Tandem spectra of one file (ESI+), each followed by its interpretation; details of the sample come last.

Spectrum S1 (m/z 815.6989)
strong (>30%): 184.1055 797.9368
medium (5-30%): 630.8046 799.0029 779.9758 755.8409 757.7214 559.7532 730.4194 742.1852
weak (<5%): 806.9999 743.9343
Ion formula probably C47H96N2O6P+. This scan alone may not settle the call. Much of the strong signal is not assigned to this ion. Elutes at 81.3 min.

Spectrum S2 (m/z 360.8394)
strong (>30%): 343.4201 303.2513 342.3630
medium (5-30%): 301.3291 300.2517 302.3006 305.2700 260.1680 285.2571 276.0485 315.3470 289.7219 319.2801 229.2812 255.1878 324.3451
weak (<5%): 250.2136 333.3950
Reads as inorganic or metal-containing ion. This scan alone may not settle the call. Confidence 0.78. Elutes at 82.4 min.

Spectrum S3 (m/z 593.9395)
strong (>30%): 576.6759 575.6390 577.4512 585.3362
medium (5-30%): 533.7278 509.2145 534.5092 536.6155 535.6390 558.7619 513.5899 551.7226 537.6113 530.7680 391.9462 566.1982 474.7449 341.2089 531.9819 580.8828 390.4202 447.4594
Reads as inorganic or metal-containing ion. Confidence 0.65. Elutes at 83.1 min.

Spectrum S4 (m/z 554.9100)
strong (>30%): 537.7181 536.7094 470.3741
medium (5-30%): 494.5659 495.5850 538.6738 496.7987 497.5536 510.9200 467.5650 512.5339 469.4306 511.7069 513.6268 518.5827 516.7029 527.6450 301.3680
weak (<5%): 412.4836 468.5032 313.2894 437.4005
Reads as inorganic or metal-containing ion. Confidence 0.65. Elutes at 83.2 min.

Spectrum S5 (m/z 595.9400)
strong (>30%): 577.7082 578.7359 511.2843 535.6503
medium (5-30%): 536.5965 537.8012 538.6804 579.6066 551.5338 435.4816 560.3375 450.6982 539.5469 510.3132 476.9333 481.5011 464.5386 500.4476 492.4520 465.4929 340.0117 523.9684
Reads as inorganic or metal-containing ion. Confidence 0.65. Elutes at 83.2 min.

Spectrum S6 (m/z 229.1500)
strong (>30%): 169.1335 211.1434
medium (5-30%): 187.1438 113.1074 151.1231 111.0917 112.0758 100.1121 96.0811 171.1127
Small ions: 151.1231 C9H15N2+, 113.1074 C6H13N2+, 111.0917 C6H11N2+, 100.1121 C6H14N+, 96.0811 C6H10N+. No formula scored well. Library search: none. Elutes at 85.2 min.

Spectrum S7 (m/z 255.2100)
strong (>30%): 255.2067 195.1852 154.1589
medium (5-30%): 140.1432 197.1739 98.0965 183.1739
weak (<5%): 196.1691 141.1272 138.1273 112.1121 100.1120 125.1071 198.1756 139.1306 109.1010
No formula scored well. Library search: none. Elutes at 86.2 min.

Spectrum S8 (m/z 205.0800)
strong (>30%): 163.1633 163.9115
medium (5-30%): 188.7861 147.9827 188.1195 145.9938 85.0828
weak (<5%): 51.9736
Ion formula probably C6H10N6NaO+. Much of the strong signal is not assigned to this ion. Elutes at 86.4 min.

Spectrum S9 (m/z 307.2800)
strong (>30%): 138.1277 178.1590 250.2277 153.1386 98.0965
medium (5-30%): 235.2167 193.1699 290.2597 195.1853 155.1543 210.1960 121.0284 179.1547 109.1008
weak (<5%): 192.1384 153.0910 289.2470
Small ions: 98.0965 C6H12N+. No formula scored well. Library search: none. Elutes at 86.6 min.

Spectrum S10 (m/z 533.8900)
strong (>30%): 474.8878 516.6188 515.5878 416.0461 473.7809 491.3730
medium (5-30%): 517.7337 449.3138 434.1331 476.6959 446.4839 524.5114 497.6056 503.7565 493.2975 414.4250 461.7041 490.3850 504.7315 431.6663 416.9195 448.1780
Reads as inorganic or metal-containing ion. This scan alone may not settle the call. Confidence 0.78. Elutes at 87.0 min.

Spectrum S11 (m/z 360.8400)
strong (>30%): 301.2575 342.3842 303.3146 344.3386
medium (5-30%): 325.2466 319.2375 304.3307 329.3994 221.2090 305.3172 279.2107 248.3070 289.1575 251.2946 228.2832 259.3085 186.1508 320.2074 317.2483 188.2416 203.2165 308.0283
Reads as inorganic or metal-containing ion. This scan alone may not settle the call. Confidence 0.78. Elutes at 87.1 min.

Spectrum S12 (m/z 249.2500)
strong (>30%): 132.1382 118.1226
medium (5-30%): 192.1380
No formula scored well. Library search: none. Elutes at 88.4 min.

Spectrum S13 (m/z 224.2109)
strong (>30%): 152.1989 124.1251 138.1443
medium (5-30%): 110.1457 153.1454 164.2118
Ion formula C13H26N3+; adduct and structure open. This scan alone may not settle the call. Much of the strong signal is not assigned to this ion. Elutes at 88.4 min.

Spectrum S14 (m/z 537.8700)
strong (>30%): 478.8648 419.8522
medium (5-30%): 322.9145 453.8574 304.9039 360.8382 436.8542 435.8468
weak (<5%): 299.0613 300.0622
Reads as inorganic or metal-containing ion. Confidence 0.80. Elutes at 88.5 min.

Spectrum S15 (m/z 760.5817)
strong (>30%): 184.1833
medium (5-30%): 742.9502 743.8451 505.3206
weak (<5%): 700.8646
Ion formula probably C42H83NO8P+. This scan alone may not settle the call. Elutes at 90.0 min.

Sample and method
Organism: Homo sapiens
Mass spectrometer: LTQ Orbitrap Velos
Study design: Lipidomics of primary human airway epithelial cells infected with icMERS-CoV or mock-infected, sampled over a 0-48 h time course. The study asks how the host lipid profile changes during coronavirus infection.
Treatment: mock infection
Method: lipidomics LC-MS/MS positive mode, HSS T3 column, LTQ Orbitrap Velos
Material: primary human airway epithelial cells
Time: 0 h
Study: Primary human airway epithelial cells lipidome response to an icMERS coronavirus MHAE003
